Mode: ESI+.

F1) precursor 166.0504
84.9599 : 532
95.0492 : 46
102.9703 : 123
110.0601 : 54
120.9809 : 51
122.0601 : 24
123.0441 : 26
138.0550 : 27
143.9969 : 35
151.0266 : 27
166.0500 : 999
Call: Reads as calcium adduct ion (CaC2H12N3O3+). Estimated probability 0.59. RT 3.4 min.

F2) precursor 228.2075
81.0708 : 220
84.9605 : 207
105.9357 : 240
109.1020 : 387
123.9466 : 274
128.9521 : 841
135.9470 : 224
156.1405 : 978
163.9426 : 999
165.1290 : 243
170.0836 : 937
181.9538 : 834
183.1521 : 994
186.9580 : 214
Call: Best ion formula, uncertain: C12H26N3O+. This scan alone may not settle the call. RT 3.1 min.

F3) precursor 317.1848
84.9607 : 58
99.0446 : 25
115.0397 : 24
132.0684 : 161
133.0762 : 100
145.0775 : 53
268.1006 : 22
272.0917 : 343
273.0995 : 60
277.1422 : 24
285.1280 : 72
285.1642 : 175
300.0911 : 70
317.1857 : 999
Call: By mass alone: 133.0762 C8H9N2+, 115.0397 C5H7O3+, 99.0446 C5H7O2+. RT 3.2 min.

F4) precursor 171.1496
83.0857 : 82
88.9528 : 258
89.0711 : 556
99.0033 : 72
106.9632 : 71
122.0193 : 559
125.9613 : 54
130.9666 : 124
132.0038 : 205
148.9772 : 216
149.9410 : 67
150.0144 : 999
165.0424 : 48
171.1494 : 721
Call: Best ion formula, uncertain: C9H19N2O+. The call may need more than this one scan. Much of the strong signal is not assigned to this ion. RT 3.3 min.

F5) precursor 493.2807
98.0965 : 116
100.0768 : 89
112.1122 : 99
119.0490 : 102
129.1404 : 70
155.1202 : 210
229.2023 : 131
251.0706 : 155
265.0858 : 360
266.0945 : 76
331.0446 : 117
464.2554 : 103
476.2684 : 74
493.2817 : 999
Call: [M+H]+ of C28H36N4O4; a weak lead is O=C1C2c3cc(ccc3OC2c2ccc(O)cc2)C2CC(O)=NCCCN1CCCCNCCCN2 or something close to it. Estimated probability 0.51. RT 3.1 min.
Candidates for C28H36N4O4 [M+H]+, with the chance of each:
- O=C1C2c3cc(ccc3OC2c2ccc(O)cc2)C2CC(O)=NCCCN1CCCCNCCCN2, p=0.35
- O=C1CC2NCCCNCCCCN(CCCN1)C(=O)C=Cc1ccc(O)c(c1)Oc1ccc2cc1, p=0.12
- O=C1CC2NCCCNCCCCN(CCCN1)C(=O)C1c3c(cccc32)OC1c1ccc(O)cc1, p=0.11
- O=C1CC2NCCCCNCCCN(CCCN1)C(=O)C1c3cc2ccc3OC1c1ccc(O)cc1, p=0.06
- none of these, p=0.36
Peaks:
- 98.0965: C6H12N+
- 112.1122: C7H14N+
- 119.0490: C8H7O+
- 229.2023: C11H25N4O+
- 251.0706: C16H11O3+
- 265.0858: C17H13O3+
- 266.0945: C17H14O3+•
- 464.2554: C27H34N3O4+ (loss of CH3N)
- 493.2817: C28H37N4O4+ (precursor)

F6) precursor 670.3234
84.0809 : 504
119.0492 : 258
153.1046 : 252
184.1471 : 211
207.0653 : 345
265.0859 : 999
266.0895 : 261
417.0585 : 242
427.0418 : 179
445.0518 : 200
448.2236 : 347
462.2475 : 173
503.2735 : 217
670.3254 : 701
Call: By mass alone: 84.0809 C5H10N+. Commonly read as 84.0809 (lysine or pipecolate immonium), though other structures fit. RT 3.1 min.

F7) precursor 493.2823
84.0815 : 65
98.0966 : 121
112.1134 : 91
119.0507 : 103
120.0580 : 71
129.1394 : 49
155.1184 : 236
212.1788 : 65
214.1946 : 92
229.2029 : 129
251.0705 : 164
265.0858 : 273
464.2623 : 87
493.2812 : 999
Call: [M+H]+ of C28H36N4O4; a weak lead is O=C1C2c3cc(ccc3OC2c2ccc(O)cc2)C2CC(O)=NCCCN1CCCCNCCCN2 or something close to it. Class: 2-arylbenzofuran flavonoids. Estimated probability 0.51. RT 3.4 min.
Candidates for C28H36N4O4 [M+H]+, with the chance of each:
- O=C1C2c3cc(ccc3OC2c2ccc(O)cc2)C2CC(O)=NCCCN1CCCCNCCCN2, p=0.35
- O=C1CC2NCCCNCCCCN(CCCN1)C(=O)C=Cc1ccc(O)c(c1)Oc1ccc2cc1, p=0.12
- O=C1CC2NCCCNCCCCN(CCCN1)C(=O)C1c3c(cccc32)OC1c1ccc(O)cc1, p=0.11
- O=C1CC2NCCCCNCCCN(CCCN1)C(=O)C1c3cc2ccc3OC1c1ccc(O)cc1, p=0.06
- none of these, p=0.36
Peaks:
- 84.0815: C5H10N+
- 98.0966: C6H12N+
- 120.0580: C8H8O+•
- 129.1394: C7H17N2+
- 155.1184: C8H15N2O+
- 229.2029: C11H25N4O+
- 251.0705: C16H11O3+
- 265.0858: C17H13O3+
- 493.2812: C28H37N4O4+ (precursor)

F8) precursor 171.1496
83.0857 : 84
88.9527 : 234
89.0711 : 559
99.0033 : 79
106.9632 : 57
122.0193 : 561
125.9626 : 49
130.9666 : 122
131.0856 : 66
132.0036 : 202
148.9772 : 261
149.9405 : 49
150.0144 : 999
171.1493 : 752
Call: Best ion formula, uncertain: C9H19N2O+. The call may need more than this one scan. Much of the strong signal is not assigned to this ion. RT 3.2 min.

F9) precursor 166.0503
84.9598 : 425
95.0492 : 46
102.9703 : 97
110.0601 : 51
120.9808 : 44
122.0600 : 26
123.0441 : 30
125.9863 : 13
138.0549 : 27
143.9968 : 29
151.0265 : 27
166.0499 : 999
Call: Reads as calcium adduct ion (CaC2H12N3O3+). Estimated probability 0.59. RT 3.3 min.

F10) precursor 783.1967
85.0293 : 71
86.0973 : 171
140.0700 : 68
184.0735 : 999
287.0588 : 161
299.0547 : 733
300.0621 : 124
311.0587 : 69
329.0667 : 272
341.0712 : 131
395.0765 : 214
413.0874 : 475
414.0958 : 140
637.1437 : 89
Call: By mass alone: 86.0973 C5H12N+, 85.0293 C4H5O2+. RT 3.0 min.

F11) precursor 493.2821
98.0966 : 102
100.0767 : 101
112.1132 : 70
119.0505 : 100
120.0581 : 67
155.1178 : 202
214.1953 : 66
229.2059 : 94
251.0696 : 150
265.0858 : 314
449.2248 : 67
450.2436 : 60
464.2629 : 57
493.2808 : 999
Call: [M+H]+ of C28H36N4O4; a weak lead is O=C1C2c3cc(ccc3OC2c2ccc(O)cc2)C2CC(O)=NCCCN1CCCCNCCCN2 or something close to it. Class: 2-arylbenzofuran flavonoids. This scan alone may not settle the call. Estimated probability 0.51. RT 3.3 min.
Candidates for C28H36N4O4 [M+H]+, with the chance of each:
- O=C1C2c3cc(ccc3OC2c2ccc(O)cc2)C2CC(O)=NCCCN1CCCCNCCCN2, p=0.30
- O=C1CC2NCCCCNCCCN(CCCN1)C(=O)C1c3cc2ccc3OC1c1ccc(O)cc1, p=0.07
- O=C1CC2NCCCNCCCCN(CCCN1)C(=O)C=Cc1ccc(O)c(c1)Oc1ccc2cc1, p=0.06
- O=C1CC2NCCCNCCCCN(CCCN1)C(=O)C1c3c(cccc32)OC1c1ccc(O)cc1, p=0.05
- none of these, p=0.52
Peaks:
- 98.0966: C6H12N+
- 100.0767: C5H10NO+
- 155.1178: C8H15N2O+
- 251.0696: C16H11O3+
- 265.0858: C17H13O3+
- 493.2808: C28H37N4O4+ (precursor)

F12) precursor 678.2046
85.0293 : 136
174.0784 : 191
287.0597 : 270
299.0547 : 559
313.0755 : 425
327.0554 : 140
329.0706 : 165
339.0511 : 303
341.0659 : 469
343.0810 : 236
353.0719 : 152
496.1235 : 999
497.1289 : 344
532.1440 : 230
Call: C31H36NO16+; most likely C31H35NO16 as [M+H]+. No structure assigned. Estimated probability 0.74. RT 3.0 min.
Peaks:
- 85.0293: C4H5O2+
- 287.0597: C8H15O11+
- 299.0547: C16H11O6+
- 313.0755: C10H17O11+
- 327.0554: C10H15O12+
- 329.0706: C10H17O12+
- 339.0511: C18H11O7+
- 341.0659: C18H13O7+
- 343.0810: C18H15O7+
- 353.0719: C12H17O12+
- 496.1235: C25H22NO10+
- 532.1440: C25H26NO12+

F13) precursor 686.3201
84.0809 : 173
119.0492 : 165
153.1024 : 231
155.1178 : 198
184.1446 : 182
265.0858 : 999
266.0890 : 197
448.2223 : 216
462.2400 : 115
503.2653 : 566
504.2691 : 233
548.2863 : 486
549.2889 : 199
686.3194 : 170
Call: By mass alone: 153.1024 C8H13N2O+, 84.0809 C5H10N+. Commonly read as 84.0809 (lysine or pipecolate immonium), though other structures fit. RT 3.3 min.

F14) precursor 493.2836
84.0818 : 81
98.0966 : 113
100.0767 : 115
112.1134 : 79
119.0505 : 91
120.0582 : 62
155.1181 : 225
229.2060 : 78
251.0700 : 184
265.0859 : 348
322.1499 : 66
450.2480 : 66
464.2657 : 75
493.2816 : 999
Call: [M+H]+ of C28H36N4O4; a weak lead is O=C1C2c3cc(ccc3OC2c2ccc(O)cc2)C2CC(O)=NCCCN1CCCCNCCCN2 or something close to it. Class: 2-arylbenzofuran flavonoids. Estimated probability 0.52. RT 3.2 min.
Candidates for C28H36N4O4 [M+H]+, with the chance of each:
- O=C1C2c3cc(ccc3OC2c2ccc(O)cc2)C2CC(O)=NCCCN1CCCCNCCCN2, p=0.37
- O=C1CC2NCCCCNCCCN(CCCN1)C(=O)C1c3cc2ccc3OC1c1ccc(O)cc1, p=0.08
- O=C1CC2NCCCNCCCCN(CCCN1)C(=O)C=Cc1ccc(O)c(c1)Oc1ccc2cc1, p=0.08
- O=C1CC2NCCCNCCCCN(CCCN1)C(=O)C1c3c(cccc32)OC1c1ccc(O)cc1, p=0.06
- none of these, p=0.41
Peaks:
- 84.0818: C5H10N+
- 98.0966: C6H12N+
- 100.0767: C5H10NO+
- 155.1181: C8H15N2O+
- 251.0700: C16H11O3+
- 265.0859: C17H13O3+
- 493.2816: C28H37N4O4+ (precursor)

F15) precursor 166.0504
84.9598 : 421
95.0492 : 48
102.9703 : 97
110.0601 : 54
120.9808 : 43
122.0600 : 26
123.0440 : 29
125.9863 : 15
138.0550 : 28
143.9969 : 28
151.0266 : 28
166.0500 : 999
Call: Reads as calcium adduct ion (CaC2H12N3O3+). Estimated probability 0.59. RT 3.2 min.

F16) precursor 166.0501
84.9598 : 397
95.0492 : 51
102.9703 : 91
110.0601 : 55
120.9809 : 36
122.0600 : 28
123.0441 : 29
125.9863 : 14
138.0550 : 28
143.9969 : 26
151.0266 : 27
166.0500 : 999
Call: Reads as calcium adduct ion (CaC2H12N3O3+). Estimated probability 0.59. RT 3.1 min.

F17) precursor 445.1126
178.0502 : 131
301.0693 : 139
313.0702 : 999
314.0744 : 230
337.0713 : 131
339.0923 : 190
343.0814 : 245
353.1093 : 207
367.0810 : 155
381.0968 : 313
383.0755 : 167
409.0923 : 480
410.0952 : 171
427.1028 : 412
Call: C22H21O10+; most likely C22H20O10 as [M+H]+. No structure assigned. Class: Flavonoids. Estimated probability 0.75. RT 3.0 min.
Peaks:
- 301.0693: C16H13O6+
- 313.0702: C17H13O6+
- 337.0713: C19H13O6+
- 343.0814: C18H15O7+
- 367.0810: C20H15O7+ (loss of C2H6O3)
- 381.0968: C21H17O7+ (loss of CH2O2 + H2O)
- 383.0755: C20H15O8+ (loss of C2H6O2)
- 409.0923: C22H17O8+ (loss of 2 H2O)
- 427.1028: C22H19O9+ (loss of H2O)

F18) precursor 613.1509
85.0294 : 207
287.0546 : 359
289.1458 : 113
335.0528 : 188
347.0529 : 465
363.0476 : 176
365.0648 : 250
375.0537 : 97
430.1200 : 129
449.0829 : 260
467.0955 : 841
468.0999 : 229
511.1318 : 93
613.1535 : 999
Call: [M+Na]+ of C28H30O14; a weak lead is 3'-O-Methylmaysin, COc1cc(-c2cc(=O)c3c(O)c(C4OC(C)C(=O)C(O)C4OC4OC(C)C(O)C(O)C4O)c(O)cc3o2)ccc1O or something close to it. Estimated probability 0.50. RT 3.0 min.
Peaks:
- 85.0294: C4H5O2+
- 287.0546: C15H11O6+
- 335.0528: C17H12NaO6+
- 347.0529: C18H12NaO6+
- 363.0476: C18H12NaO7+
- 375.0537: C12H16NaO12+
- 449.0829: C22H18NaO9+
- 467.0955: C22H20NaO10+
- 613.1535: C28H30NaO14+ (precursor)

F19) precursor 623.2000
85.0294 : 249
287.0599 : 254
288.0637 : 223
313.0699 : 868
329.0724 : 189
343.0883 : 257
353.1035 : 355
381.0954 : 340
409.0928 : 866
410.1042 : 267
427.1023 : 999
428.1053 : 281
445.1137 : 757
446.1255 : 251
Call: C29H35O15+; most likely C29H34O15 as [M+H]+. No structure assigned. Estimated probability 0.73. RT 3.5 min.
Peaks:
- 85.0294: C4H5O2+
- 287.0599: C8H15O11+
- 288.0637: C15H12O6+•
- 313.0699: C17H13O6+
- 329.0724: C10H17O12+
- 343.0883: C11H19O12+
- 353.1035: C20H17O6+
- 381.0954: C21H17O7+
- 410.1042: C15H22O13+•
- 427.1023: C22H19O9+
- 445.1137: C22H21O10+

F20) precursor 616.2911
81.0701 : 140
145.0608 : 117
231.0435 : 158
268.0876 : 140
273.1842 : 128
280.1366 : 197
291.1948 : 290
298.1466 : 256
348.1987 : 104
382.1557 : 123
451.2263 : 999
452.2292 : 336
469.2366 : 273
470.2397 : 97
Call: Best ion formula, uncertain: C28H46N3O10S+. This ion alone may not settle the call. Estimated probability 0.59. RT 3.4 min.
Peaks:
- 81.0701: C6H9+
- 145.0608: C5H9N2O3+
- 268.0876: C18H10N3+
- 273.1842: C18H25O2+
- 280.1366: C15H22NO2S+
- 291.1948: C18H27O3+
- 298.1466: C15H24NO3S+
- 348.1987: C20H30NO2S+
- 382.1557: C18H26N2O5S+•
- 451.2263: C23H35N2O5S+
- 469.2366: C23H37N2O6S+

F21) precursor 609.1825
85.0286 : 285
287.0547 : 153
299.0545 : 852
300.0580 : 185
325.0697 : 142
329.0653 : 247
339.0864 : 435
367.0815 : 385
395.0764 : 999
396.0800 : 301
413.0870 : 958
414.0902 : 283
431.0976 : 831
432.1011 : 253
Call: C28H33O15+; most likely C28H32O15 as [M+H]+. No structure assigned. Estimated probability 0.99. RT 3.2 min.
Peaks:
- 85.0286: C4H5O2+
- 287.0547: C15H11O6+
- 299.0545: C16H11O6+
- 325.0697: C18H13O6+
- 329.0653: C17H13O7+
- 339.0864: C19H15O6+
- 367.0815: C20H15O7+
- 413.0870: C21H17O9+
- 431.0976: C21H19O10+

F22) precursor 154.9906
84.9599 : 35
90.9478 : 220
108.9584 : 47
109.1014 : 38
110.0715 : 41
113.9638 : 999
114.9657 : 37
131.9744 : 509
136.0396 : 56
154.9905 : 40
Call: Likely inorganic or metal-containing ion. Estimated probability 0.80. RT 3.4 min.

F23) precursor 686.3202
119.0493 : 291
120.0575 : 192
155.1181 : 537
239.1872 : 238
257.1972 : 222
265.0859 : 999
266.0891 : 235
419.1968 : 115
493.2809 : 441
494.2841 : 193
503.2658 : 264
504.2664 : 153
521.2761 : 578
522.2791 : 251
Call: Tentative formulas, best first: C38H48N5O3S2+ (score 0.14, explains 100%). By mass alone: 155.1181 C8H15N2O+. RT 3.4 min.

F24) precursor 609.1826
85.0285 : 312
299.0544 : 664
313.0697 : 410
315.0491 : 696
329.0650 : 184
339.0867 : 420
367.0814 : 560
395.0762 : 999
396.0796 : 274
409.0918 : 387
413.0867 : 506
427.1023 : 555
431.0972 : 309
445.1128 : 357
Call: The ion is C28H33O15+. Class: Flavonoids. Estimated probability 0.99. RT 3.0 min.
Peaks:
- 85.0285: C4H5O2+
- 299.0544: C16H11O6+
- 313.0697: C17H13O6+
- 315.0491: C16H11O7+
- 329.0650: C17H13O7+
- 339.0867: C19H15O6+
- 367.0814: C20H15O7+
- 413.0867: C21H17O9+
- 427.1023: C22H19O9+
- 431.0972: C21H19O10+
- 445.1128: C22H21O10+

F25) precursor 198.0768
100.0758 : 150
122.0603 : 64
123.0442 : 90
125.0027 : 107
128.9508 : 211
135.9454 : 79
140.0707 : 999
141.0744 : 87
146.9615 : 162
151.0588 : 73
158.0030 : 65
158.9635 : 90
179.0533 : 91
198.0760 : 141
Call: Best ion formula, uncertain: C9H12NO4+. The call may need more than this one scan. Estimated probability 0.76. RT 3.4 min.
Candidates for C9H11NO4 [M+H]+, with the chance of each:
- 2-hydroxy-N-(2-hydroxy-4-methoxyphenyl)acetamide, COc1ccc(NC(=O)CO)c(O)c1, p=0.12
- none of these, p=0.88
Peaks:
- 100.0758: C5H10NO+ (loss of C4H2O3)
- 122.0603: C7H8NO+ (loss of C2H4O3)
- 123.0442: C7H7O2+ (loss of C2H5NO2)
- 140.0707: C7H10NO2+ (loss of C2H2O2)
- 198.0760: C9H12NO4+ (precursor)

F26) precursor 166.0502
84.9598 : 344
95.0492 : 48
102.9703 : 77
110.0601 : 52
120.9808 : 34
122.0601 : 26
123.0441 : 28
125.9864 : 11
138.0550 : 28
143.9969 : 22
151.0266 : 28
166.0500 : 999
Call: Reads as calcium adduct ion (CaC2H12N3O3+). Estimated probability 0.59. RT 3.0 min.

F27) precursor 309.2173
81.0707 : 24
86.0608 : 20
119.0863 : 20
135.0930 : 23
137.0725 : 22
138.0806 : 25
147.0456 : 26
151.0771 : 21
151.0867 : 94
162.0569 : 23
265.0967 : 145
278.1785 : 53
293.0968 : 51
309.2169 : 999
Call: Best ion formula, uncertain: C17H29N2O3+. This scan alone may not settle the call. RT 3.3 min.

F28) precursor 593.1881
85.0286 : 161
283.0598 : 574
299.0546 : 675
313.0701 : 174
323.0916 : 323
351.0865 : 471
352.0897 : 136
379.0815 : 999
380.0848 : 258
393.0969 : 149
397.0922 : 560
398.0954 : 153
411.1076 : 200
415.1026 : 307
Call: C28H33O14+; most likely C28H32O14 as [M+H]+. No structure assigned. Estimated probability 0.99. RT 3.2 min.
Peaks:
- 85.0286: C4H5O2+
- 283.0598: C16H11O5+
- 299.0546: C16H11O6+
- 313.0701: C17H13O6+
- 323.0916: C19H15O5+
- 351.0865: C20H15O6+
- 397.0922: C21H17O8+
- 411.1076: C22H19O8+
- 415.1026: C21H19O9+

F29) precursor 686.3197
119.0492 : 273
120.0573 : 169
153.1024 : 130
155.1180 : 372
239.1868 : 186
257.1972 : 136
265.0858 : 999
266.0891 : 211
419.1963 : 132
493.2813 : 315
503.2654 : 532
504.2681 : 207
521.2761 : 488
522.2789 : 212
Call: Tentative formulas, best first: C38H48N5O3S2+ (score 0.15, explains 100%). By mass alone: 153.1024 C8H13N2O+. RT 3.2 min.

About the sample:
Sample origin: Zea mays
Instrument: Q-Exactive
Preparation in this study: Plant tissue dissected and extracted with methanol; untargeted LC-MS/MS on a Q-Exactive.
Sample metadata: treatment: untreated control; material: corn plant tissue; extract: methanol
Dataset: Corn-Bacillus Interaction V
Keywords: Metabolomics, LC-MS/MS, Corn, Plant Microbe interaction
